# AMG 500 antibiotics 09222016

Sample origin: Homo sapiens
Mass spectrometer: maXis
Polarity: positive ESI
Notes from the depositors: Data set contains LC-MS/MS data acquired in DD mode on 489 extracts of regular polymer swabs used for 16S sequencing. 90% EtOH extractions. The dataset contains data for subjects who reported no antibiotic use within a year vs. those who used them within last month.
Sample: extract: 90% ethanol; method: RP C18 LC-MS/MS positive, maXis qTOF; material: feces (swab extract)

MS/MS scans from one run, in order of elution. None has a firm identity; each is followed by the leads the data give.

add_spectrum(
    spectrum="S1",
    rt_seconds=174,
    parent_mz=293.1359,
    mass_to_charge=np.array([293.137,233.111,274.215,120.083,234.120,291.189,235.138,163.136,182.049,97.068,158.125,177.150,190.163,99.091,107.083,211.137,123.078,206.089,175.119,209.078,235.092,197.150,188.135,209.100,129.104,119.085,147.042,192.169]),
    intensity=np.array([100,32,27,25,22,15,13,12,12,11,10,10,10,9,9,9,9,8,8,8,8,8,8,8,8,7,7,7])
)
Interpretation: By mass alone: 119.085 C9H11+, 99.091 C5H11N2+. No formula scored well. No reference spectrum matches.

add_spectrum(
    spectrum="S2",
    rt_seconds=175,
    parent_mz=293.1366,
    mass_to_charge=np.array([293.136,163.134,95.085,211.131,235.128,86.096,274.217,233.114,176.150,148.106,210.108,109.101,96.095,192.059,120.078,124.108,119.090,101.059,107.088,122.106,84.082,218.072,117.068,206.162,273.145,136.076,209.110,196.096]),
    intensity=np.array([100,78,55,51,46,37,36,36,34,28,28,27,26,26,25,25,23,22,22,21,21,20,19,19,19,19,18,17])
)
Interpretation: Precursor loses C2H4O2 to 233.114. By mass alone: 136.076 C8H10NO+, 109.101 C8H13+, 95.085 C7H11+, 86.096 C5H12N+. No formula scored well. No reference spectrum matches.

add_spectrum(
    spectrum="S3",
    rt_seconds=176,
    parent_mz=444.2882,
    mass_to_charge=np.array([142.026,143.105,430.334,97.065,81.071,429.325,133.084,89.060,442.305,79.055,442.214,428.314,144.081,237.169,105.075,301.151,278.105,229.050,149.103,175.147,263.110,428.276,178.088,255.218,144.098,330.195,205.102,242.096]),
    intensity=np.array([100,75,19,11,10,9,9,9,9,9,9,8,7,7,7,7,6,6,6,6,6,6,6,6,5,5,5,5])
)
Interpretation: By mass alone: 144.081 C10H10N+, 97.065 C6H9O+, 89.060 C4H9O2+, 79.055 C6H7+. No formula scored well. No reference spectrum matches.

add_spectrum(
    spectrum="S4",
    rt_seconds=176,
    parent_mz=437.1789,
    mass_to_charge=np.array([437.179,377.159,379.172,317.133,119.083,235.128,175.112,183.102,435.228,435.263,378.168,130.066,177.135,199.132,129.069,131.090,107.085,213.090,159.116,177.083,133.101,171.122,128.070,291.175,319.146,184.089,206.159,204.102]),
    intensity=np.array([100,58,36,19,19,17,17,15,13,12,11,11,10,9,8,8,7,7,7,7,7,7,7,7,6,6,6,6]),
    ann=["C20H30NaO9+ precursor","","","C16H22NaO5+","","C12H20NaO3+","C12H15O+","","","","C20H26O7+•","","","C11H19O3+","C10H9+","","C8H11+","C14H13O2+","C12H15+","","C10H13+","","","","","","",""]
)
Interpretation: Tentative composition C20H30NaO9+. A better scan would help confirm this.

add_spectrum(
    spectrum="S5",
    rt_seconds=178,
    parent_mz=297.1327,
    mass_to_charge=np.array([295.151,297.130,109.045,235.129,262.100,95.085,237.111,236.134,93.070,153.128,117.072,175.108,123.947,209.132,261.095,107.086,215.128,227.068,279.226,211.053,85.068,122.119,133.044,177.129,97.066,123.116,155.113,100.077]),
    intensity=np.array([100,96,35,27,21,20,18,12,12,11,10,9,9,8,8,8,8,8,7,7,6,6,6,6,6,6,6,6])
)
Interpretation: Ion formula C13H22NaO6+; adduct and structure open. A better scan would help confirm this.

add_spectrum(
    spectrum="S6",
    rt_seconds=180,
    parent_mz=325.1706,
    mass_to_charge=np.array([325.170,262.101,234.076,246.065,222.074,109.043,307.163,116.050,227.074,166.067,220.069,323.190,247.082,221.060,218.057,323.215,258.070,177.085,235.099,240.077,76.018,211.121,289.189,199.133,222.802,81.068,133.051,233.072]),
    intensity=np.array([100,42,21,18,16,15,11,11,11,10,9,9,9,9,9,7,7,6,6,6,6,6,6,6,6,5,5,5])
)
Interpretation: [M+H]+ of C20H21FN2O; best candidate, uncertain: Citalopram, CN(C)CCCC1(c2ccc(F)cc2)OCc2cc(C#N)ccc21.

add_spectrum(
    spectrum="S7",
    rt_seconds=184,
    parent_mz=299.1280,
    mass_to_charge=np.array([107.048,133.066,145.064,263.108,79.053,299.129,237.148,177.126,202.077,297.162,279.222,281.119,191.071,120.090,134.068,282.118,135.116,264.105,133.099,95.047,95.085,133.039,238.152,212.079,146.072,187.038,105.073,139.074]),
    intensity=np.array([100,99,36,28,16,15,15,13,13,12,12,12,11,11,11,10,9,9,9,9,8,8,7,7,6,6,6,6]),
    ann=["C7H7O+","C9H9O+","C10H9O+","","C6H7+","C18H19O4+ precursor","","","C16H10+•","","","","C11H11O3+","","","","C10H15+","","","","C7H11+","","","","","C11H7O3+","","C8H11O2+"]
)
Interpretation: Tentatively Enterolactone, O=C1OCC(Cc2cccc(O)c2)C1Cc1cccc(O)c1 or a related isomer (C18H18O4, [M+H]+).
Chance of each structure for C18H18O4 [M+H]+: Enterolactone, O=C1OCC(Cc2cccc(O)c2)C1Cc1cccc(O)c1: 26% | 3,4-bis[(4-hydroxyphenyl)methyl]oxolan-2-one, O=C1OCC(Cc2ccc(O)cc2)C1Cc1ccc(O)cc1: 10% | O=C1OCC(Cc2ccc(O)cc2)C1Cc1cccc(O)c1 (in silico): 3% | O=C1OCC(Cc2ccccc2O)C1Cc1cccc(O)c1 (in silico): 3% | something else: 58%

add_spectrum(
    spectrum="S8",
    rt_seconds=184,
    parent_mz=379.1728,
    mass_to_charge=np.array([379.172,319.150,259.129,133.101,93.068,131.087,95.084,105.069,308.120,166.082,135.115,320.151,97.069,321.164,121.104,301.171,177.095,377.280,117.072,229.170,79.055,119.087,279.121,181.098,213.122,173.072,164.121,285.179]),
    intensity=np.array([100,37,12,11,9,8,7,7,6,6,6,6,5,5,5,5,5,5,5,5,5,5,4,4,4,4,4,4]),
    ann=["C18H28NaO7+ precursor","C16H24NaO5+ loss of C2H4O2","C14H20NaO3+","C10H13+","","","C7H11+","C8H9+","C14H21NaO6+•","","","","","","","","","","","","","","","","","","",""]
)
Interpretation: Tentative composition C18H28NaO7+.
